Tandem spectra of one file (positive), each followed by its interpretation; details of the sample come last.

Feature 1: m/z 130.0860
56.049/12.8(C3H6N+) 57.070/10.3(C4H9+) 84.044/88.2(C4H6NO+) 84.081/100.0(C5H10N+) 130.086/12.2(C6H12NO2+ (precursor))
Call: Tentatively Pipecolic acid, O=C(O)C1CCCCN1 (C6H11NO2, [M+H]+). Likely class: Carboxylic acids and derivatives. Confidence 0.70. The spectrum may be mixed. RT 568 s. CE 50.
Candidates for C6H11NO2 [M+H]+, with the chance of each: 0.70 Pipecolic acid, O=C(O)C1CCCCN1; 0.30 not listed

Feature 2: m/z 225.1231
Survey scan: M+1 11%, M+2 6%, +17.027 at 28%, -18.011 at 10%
58.065/100.0(C3H8N+) 64.925/35.4 84.044/95.5(C4H6NO+) 86.096/53.8(C5H12N+) 168.067/39.9 216.899/42.6 225.125/40.3(C11H17N2O3+ (precursor))
Call: Composition C11H17N2O3+; not identified further. This scan alone may not settle the call. Confidence 0.97. RT 569 s. CE 50.

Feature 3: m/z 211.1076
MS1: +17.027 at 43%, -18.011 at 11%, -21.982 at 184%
48.585/53.7 70.065/67.8(C4H8N+) 84.044/76.7(C4H6NO+) 98.060/100.0(C5H8NO+)
Call: Likely formula C10H14N2O3 ([M+H]+, ion C10H15N2O3+). Confidence 0.76. RT 569 s. CE 50.

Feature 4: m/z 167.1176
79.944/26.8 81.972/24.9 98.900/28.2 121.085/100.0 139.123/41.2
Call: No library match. No confident formula. Precursor loses CO to 139.123. The spectrum may be mixed. RT 570 s. CE 50.

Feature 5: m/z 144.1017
40.368/48.6 46.551/55.9 98.060/100.0(C5H8NO+) 98.096/93.5(C6H12N+)
Call: Composition C7H14NO2+; not identified further. Confidence 1.00. The spectrum may be mixed. RT 572 s. CE 50.

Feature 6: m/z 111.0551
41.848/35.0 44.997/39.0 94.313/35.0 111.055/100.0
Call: Tentative composition C5H7N2O+. May be an in-source fragment. The spectrum may be mixed. RT 574 s. CE 50.

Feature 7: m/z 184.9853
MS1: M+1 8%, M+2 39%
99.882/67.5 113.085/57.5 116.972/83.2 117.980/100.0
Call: Likely inorganic or metal-containing ion. Confidence 0.65. RT 574 s. CE 50.

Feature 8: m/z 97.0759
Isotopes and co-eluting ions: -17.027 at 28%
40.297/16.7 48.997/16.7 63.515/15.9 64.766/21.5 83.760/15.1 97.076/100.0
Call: Tentative composition C5H9N2+. This ion alone may not settle the call. RT 575 s. CE 50.

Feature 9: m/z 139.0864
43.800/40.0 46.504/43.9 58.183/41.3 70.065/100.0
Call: Tentative composition C7H11N2O+. May be an in-source fragment. The spectrum may be mixed. RT 575 s. CE 50.

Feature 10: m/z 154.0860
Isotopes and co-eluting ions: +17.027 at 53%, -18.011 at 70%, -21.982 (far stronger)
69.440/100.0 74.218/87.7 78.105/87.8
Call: Composition C8H12NO2+; not identified further. This scan alone may not settle the call. Some main peaks are unassigned, so the spectrum may be mixed. RT 576 s. CE 50.

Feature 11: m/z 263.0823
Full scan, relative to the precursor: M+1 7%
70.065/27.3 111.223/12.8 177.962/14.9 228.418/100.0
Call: Composition C8H20KN2O3S+; not identified further. This ion alone may not settle the call. Some main peaks are unassigned, so the spectrum may be mixed. RT 576 s. CE 50.

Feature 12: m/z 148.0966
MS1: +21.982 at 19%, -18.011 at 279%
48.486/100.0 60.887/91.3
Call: Composition C6H14NO3+; not identified further. This scan alone may not settle the call. Some main peaks are unassigned, so the spectrum may be mixed. RT 577 s. CE 50.

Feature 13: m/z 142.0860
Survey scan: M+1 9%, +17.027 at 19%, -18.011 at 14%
48.184/42.6 70.065/100.0(C4H8N+) 118.968/40.8 142.086/93.7(C7H12NO2+ (precursor))
Call: Composition C7H12NO2+; not identified further. This scan alone may not settle the call. Confidence 0.98. RT 578 s. CE 50.

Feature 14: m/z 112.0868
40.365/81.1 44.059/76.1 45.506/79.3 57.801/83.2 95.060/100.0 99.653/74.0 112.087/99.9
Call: Composition C5H10N3+; not identified further. This scan alone may not settle the call. Some main peaks are unassigned, so the spectrum may be mixed. The spectrum may be mixed. RT 579 s. CE 50.

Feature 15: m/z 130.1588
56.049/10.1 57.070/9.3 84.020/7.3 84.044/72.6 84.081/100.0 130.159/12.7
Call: Tentative composition C8H20N+. This spectrum alone may not be enough to confirm it. Some main peaks are unassigned, so the spectrum may be mixed. The spectrum may be mixed. RT 581 s. CE 50.

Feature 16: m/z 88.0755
41.933/22.1 42.020/22.2 46.065/24.5(C2H8N+) 70.065/23.4(C4H8N+) 88.076/100.0(C4H10NO+ (precursor))
Call: Likely formula C4H9NO ([M+H]+, ion C4H10NO+). Confidence 0.74. The spectrum may be mixed. RT 582 s. CE 50.
Candidates for C4H9NO [M+H]+, with the chance of each: 0.25 2-(1-Aziridinyl)ethanol, OCCN1CC1; 0.07 (1-methylaziridin-2-yl)methanol, CN1CC1CO; 0.05 3-aminobut-3-en-2-ol, C=C(N)C(C)O; 0.63 not listed

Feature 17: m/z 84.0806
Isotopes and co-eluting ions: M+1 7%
45.415/5.2 56.049/19.3(C3H6N+) 84.081/100.0(C5H10N+ (precursor))
Call: Composition C5H10N+; not identified further. This scan alone may not settle the call. Confidence 0.98. RT 585 s. CE 50.
Candidates for C5H9N [M+H]+, with the chance of each: 0.23 Pentanenitrile, CCCCC#N; 0.04 2-ethylcyclopropan-1-imine, CCC1CC1=N; 0.04 2-Methylbutyronitrile, CCC(C)C#N; 0.69 not listed

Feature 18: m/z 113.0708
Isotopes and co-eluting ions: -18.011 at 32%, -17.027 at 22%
44.049/100.0(C2H6N+) 58.276/34.3 59.359/29.2 66.717/27.6 113.071/49.3(C5H9N2O+ (precursor))
Call: Composition C5H9N2O+; not identified further. This scan alone may not settle the call. Confidence 0.93. RT 586 s. CE 50.

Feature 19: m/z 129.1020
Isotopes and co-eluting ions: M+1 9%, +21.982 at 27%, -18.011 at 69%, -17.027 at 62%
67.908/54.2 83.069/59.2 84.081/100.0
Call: Likely formula C6H12N2O ([M+H]+, ion C6H13N2O+). Some main peaks are unassigned, so the spectrum may be mixed. RT 586 s. CE 50.

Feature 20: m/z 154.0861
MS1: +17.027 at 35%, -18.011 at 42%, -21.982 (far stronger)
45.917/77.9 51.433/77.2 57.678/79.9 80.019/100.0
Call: Composition C8H12NO2+; not identified further. This scan alone may not settle the call. Some main peaks are unassigned, so the spectrum may be mixed. RT 586 s. CE 50.

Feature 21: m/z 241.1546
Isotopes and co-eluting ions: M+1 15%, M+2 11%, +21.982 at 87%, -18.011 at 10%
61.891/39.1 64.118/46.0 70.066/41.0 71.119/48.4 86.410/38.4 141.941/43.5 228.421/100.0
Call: Composition C12H21N2O3+; not identified further. This scan alone may not settle the call. Some main peaks are unassigned, so the spectrum may be mixed. RT 586 s. CE 50.

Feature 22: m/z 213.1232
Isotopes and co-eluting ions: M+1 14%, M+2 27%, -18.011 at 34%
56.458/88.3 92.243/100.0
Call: Tentative composition C10H17N2O3+. This scan alone may not settle the call. Some main peaks are unassigned, so the spectrum may be mixed. RT 586 s. CE 50.

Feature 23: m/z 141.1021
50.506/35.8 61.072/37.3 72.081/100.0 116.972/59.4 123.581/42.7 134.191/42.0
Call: Likely formula C7H12N2O ([M+H]+, ion C7H13N2O+). Some main peaks are unassigned, so the spectrum may be mixed. The spectrum may be mixed. RT 587 s. CE 50.

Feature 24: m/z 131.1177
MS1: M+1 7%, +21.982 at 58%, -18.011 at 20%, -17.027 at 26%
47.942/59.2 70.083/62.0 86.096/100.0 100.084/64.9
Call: Likely formula C6H14N2O ([M+H]+, ion C6H15N2O+). Some main peaks are unassigned, so the spectrum may be mixed. RT 587 s. CE 50.

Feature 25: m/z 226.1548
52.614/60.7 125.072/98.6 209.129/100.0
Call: Composition C11H20N3O2+; not identified further. This scan alone may not settle the call. The spectrum may be mixed. RT 587 s. CE 50.

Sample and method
MS platform: Thermo Orbitrap Exploris 240
Run type: blank
Run details: material: Bacterial cells
Project: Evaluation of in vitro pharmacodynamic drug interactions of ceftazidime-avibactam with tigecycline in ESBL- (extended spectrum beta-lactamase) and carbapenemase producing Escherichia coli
